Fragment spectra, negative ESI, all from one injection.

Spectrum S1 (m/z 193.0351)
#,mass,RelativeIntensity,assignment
1,57.031,30,
2,59.014,63,C2H3O2-
3,71.014,47,C3H3O2-
4,72.993,91,C2HO3-
5,78.959,36,
6,85.030,43,C4H5O2-
7,85.904,31,
8,90.934,100,
9,103.004,38,C3H3O4-
10,111.009,33,C5H3O3-
11,113.024,65,C5H5O3-
12,135.997,32,
13,144.824,32,
Interpretation: The ion is C6H9O7-. Confidence 1.00. tR 543 s. CE 57.

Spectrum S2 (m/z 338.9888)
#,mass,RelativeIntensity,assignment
1,78.959,100,O3P-
2,96.970,17,H2O4P-
3,143.844,6,
4,166.975,22,C3H4O6P-
5,311.735,7,
6,338.987,7,C6H13O12P2- (precursor)
Interpretation: C6H13O12P2-; most likely C6H14O12P2 as [M-H]-. No structure assigned. Likely class: Organooxygen compounds. Confidence 0.86. tR 547 s. CE 57.
Chance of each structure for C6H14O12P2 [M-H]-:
  1,6-di-O-phosphono-fructose, O=C(COP(=O)(O)O)C(O)C(O)C(O)COP(=O)(O)O 0.11
  Fosfructose, O=P(O)(O)OCC1OC(O)(COP(=O)(O)O)C(O)C1O 0.08
  Fructose 2,6-bisphosphate, O=P(O)(O)OCC1OC(CO)(OP(=O)(O)O)C(O)C1O 0.05
  Glucose-1,6-diphosphate, O=P(O)(O)OCC1OC(OP(=O)(O)O)C(O)C(O)C1O 0.04
  not listed 0.72

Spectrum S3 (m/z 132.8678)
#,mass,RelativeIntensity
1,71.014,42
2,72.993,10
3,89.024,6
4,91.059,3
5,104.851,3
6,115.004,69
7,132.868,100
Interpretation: Not annotated. The spectrum may be mixed. tR 547 s. CE 57.

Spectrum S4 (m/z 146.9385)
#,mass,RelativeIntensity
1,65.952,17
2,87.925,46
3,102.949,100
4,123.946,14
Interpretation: Reads as inorganic or metal-containing ion. Confidence 0.80. tR 544 s. CE 57.

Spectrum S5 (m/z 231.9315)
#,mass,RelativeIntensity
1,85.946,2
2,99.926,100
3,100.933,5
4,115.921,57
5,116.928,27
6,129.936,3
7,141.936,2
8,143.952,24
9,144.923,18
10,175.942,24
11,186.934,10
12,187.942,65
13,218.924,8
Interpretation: Reads as inorganic or metal-containing ion. Confidence 0.80. tR 544 s. CE 57.

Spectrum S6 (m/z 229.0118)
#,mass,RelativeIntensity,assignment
1,71.014,3,
2,78.959,93,O3P-
3,96.970,100,H2O4P-
4,114.056,38,
5,138.980,11,C2H4O5P-
6,229.012,4,C5H10O8P- (precursor)
Interpretation: Tentatively Ribose-5-phosphate, O=CC(O)C(O)C(O)COP(=O)(O)O (C5H11O8P, [M-H]-). Confidence 0.58. tR 548 s. CE 57.
Chance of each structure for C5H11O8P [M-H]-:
  Ribose-5-phosphate, O=CC(O)C(O)C(O)COP(=O)(O)O 0.58
  Ribose 5-phosphate, O=P(O)(O)OCC1OC(O)C(O)C1O 0.08
  not listed 0.34

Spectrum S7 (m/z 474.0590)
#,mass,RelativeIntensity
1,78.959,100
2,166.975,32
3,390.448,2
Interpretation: Candidate ion formulas, none certain: C21H17NO10P- 0.15; C13H21N3O12PS- 0.11. tR 548 s. CE 57.

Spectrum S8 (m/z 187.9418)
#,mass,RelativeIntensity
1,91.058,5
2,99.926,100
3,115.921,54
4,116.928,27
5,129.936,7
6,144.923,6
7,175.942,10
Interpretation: Reads as inorganic or metal-containing ion. Confidence 0.80. tR 546 s. CE 57.

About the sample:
Sample origin: Homo sapiens
Instrument: Thermo Q Exactive HF hybrid Orbitrap
Study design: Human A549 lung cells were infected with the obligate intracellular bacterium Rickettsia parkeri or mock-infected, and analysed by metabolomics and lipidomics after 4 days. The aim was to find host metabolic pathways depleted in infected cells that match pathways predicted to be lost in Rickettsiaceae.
Time: 4 days
Treatment: mock infection (DMEM only)
Strain: A549
Material: A549 cells
Run details: genotype: Human
Dataset: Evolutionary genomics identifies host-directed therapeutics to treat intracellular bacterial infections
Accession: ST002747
